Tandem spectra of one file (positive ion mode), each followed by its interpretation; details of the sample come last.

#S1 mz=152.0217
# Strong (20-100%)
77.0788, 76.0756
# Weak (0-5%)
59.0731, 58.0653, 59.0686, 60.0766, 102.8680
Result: Best ion formula, uncertain: C4H7KN3O+. Another ion of the same compound would help confirm this. Some main peaks are unassigned, so the spectrum may be mixed. RT = 103 s

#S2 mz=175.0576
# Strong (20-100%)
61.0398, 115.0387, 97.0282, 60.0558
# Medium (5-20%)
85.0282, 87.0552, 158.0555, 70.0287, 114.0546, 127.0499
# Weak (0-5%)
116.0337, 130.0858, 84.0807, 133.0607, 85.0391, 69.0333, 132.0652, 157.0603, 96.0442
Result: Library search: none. Formula: undetermined. Fragments with one fitting formula: 127.0499 C5H7N2O2+, 70.0287 C3H4NO+. RT = 98 s

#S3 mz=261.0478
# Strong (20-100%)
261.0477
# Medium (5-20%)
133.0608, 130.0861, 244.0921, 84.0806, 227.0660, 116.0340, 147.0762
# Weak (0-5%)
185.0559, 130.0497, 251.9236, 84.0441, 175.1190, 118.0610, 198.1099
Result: Best ion formula, uncertain: C7H14KN2O6+. Another ion of the same compound would help confirm this. RT = 99 s.
Peaks:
261.0477 precursor
185.0559 C7H9N2O4+ (H5KO2 lost)
147.0762 C5H11N2O3+ (C2H3KO3 lost)
133.0608 C4H9N2O3+ (C3H5KO3 lost)
130.0861 C6H12NO2+ (CH2KNO4 lost)
130.0497 C5H8NO3+ (C2H6KNO3 lost)
116.0340 C4H6NO3+ (C3H8KNO3 lost)
84.0806 C5H10N+ (C2H4KNO6 lost)
84.0441 C4H6NO+ (C3H8KNO5 lost)

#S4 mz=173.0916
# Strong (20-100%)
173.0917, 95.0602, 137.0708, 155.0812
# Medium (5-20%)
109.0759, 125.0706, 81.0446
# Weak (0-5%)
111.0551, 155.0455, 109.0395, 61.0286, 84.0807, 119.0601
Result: [M+H]+ of C7H12N2O3; best candidate, uncertain: 4-(1H-imidazol-5-yl)butane-1,2,3-triol, OCC(O)C(O)Cc1cnc[nH]1. RT = 103 s.
Ranked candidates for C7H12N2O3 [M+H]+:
4-(1H-imidazol-5-yl)butane-1,2,3-triol, OCC(O)C(O)Cc1cnc[nH]1 (64%)
none of these (36%)
Peaks:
173.0917 precursor
155.0812 C7H11N2O2+ (H2O lost)
137.0708 C7H9N2O+ (2 H2O lost)
125.0706 C6H9N2O+ (CH4O2 lost)
111.0551 C5H7N2O+ (C2H6O2 lost)
109.0759 C6H9N2+ (CH2O2 + H2O lost)
109.0395 C5H5N2O+ (C2H8O2 lost)
95.0602 C5H7N2+ (C2H6O3 lost)
84.0807 C5H10N+ (C2H3NO3 lost)
81.0446 C4H5N2+ (C3H8O3 lost)
61.0286 C2H5O2+ (C5H8N2O lost)

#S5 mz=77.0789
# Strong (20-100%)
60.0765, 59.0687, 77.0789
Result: Composition C3H10NO+; not identified further. The selected precursor is its M+1 isotope peak. RT = 99 s

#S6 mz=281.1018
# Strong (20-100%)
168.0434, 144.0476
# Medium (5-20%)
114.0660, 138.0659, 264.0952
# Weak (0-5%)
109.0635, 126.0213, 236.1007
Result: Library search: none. Formula: undetermined. Fragments with one fitting formula: 138.0659 C6H8N3O+, 114.0660 C4H8N3O+. RT = 104 s

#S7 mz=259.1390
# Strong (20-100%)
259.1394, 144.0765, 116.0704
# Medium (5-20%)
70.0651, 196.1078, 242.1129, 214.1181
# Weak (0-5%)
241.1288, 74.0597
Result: [M+H]+ of C10H18N4O4; best candidate, uncertain: NC(CCCN=C1NC(=O)C(CCO)N1)C(=O)O. Likely class: Carboxylic acids and derivatives. RT = 105 s.
Ranked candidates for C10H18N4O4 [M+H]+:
NC(CCCN=C1NC(=O)C(CCO)N1)C(=O)O (52%)
CC1(CO)NC(=NCCCC(N)C(=O)O)NC1=O (11%)
none of these (37%)
Peaks:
259.1394 precursor
242.1129 C10H16N3O4+ (NH3 lost)
241.1288 C10H17N4O3+ (H2O lost)
214.1181 C9H16N3O3+ (CH3NO lost)
196.1078 C9H14N3O2+ (CH5NO2 lost)
144.0765 C5H10N3O2+ (C5H9NO2 lost)
116.0704 C5H10NO2+ (C5H9N3O2 lost)
70.0651 C4H8N+ (C6H11N3O4 lost)

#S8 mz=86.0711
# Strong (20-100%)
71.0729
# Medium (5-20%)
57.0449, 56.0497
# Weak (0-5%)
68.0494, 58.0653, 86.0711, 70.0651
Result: Ion C3H8N3+, likely [M+H]+ of C3H7N3; structure open. RT = 103 s

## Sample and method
Species: Homo sapiens
This injection: material: urine; treatment: smokers; method: LC-MS/MS positive, data-dependent MS2 setting IE2
Title: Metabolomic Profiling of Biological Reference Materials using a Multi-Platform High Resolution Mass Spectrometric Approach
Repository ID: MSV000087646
